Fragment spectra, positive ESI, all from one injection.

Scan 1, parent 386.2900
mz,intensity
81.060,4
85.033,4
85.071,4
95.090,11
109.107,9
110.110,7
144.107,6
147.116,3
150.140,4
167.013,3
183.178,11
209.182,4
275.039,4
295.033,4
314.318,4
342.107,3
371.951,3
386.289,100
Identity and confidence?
Best ion formula, uncertain: C21H40NO5+. A better scan would help confirm this. RT = 4.7 min

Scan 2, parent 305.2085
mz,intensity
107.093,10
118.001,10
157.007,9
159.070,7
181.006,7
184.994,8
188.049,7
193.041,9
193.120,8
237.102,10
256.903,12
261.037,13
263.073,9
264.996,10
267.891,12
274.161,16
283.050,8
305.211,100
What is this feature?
Composition C17H30NaO3+; not identified further. This ion alone may not settle the call. RT = 4.8 min

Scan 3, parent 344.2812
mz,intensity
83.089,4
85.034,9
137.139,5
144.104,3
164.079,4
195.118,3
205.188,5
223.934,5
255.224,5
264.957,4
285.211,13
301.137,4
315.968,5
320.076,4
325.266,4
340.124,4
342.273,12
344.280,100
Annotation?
Composition C19H38NO4+; not identified further. A better scan would help confirm this. RT = 4.9 min

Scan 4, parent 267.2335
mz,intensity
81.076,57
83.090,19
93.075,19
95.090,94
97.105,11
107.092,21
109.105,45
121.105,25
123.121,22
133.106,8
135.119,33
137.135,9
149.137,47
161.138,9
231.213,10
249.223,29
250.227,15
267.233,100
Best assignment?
Best ion formula, uncertain: C17H31O2+. This ion alone may not settle the call. Some main peaks are unassigned, so the spectrum may be mixed. RT = 5.1 min

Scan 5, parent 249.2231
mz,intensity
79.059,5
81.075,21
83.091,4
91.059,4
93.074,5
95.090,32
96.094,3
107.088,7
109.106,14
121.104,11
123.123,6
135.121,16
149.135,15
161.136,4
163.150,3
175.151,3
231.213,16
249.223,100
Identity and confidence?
Composition C17H29O+; not identified further. A better scan would help confirm this. RT = 5.1 min

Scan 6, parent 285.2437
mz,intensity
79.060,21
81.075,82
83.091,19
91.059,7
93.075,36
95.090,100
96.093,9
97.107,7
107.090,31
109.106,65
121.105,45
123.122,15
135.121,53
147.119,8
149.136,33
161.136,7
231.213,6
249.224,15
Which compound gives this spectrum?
Best ion formula, uncertain: C17H33O3+. Some main peaks are unassigned, so the spectrum may be mixed. RT = 5.1 min

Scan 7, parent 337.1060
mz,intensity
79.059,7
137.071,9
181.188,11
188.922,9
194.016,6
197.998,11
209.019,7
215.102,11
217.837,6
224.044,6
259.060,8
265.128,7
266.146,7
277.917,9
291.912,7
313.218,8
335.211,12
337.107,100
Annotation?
Best ion formula, uncertain: C20H17O5+. A better scan would help confirm this. RT = 5.1 min

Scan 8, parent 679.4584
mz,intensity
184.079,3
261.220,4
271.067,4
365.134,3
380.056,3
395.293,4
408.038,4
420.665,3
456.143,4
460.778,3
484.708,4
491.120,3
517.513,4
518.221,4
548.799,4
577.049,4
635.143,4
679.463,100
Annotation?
Best ion formula, uncertain: C33H68NaO12+. This ion alone may not settle the call. RT = 5.2 min

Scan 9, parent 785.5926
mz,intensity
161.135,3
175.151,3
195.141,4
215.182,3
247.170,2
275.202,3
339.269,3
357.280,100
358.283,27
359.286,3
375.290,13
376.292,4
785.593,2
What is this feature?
Composition C48H81O8+; not identified further. A better scan would help confirm this. RT = 5.2 min.
Peaks:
357.280 C24H37O2+
375.290 C24H39O3+
785.593 C48H81O8+ precursor

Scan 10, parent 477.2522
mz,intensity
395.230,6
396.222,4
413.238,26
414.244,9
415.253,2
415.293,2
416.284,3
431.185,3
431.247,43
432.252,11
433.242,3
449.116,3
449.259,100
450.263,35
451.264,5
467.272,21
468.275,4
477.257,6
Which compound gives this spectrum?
Mass differences fit CO to 449.259, CH2O2 to 431.247, CH2O2 + H2O to 413.238. RT = 5.2 min

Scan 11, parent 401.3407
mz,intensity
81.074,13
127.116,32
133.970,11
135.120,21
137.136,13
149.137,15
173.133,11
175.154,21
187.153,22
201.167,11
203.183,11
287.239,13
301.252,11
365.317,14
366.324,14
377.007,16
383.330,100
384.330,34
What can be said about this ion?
Composition C27H45O2+; not identified further. Some main peaks are unassigned, so the spectrum may be mixed. RT = 5.3 min

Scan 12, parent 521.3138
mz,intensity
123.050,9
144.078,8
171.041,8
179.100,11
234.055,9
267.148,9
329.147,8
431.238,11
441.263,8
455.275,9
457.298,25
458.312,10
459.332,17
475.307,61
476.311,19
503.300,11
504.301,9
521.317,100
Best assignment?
Mass differences fit H2O to 503.300, CH2O2 to 475.307, CH2O2 + H2O to 457.298. RT = 5.3 min

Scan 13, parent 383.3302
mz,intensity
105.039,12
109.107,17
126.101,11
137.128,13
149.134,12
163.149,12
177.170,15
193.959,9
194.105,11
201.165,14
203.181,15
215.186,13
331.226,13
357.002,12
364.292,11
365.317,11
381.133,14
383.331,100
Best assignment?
Best ion formula, uncertain: C27H43O+. RT = 5.3 min

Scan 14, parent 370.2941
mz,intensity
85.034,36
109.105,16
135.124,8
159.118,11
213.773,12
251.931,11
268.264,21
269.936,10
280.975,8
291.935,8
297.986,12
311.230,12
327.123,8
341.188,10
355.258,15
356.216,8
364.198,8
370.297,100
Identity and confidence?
Best ion formula, uncertain: C21H40NO4+. A better scan would help confirm this. RT = 5.3 min

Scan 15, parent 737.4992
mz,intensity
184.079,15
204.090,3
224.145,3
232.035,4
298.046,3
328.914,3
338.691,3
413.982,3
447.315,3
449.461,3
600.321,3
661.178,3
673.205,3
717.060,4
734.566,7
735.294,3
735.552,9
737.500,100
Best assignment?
Best ion formula, uncertain: C36H74NaO13+. This ion alone may not settle the call. RT = 5.4 min

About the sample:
Species: Homo sapiens
Mass spectrometer: impact
Time: day 0
Clinical group: healthy
Extract: ethanol-water (9:1)
Material: feces
Method: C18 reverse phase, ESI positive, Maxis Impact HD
Dataset: Malawi Legume Study
Tags: Stool, metabolomics
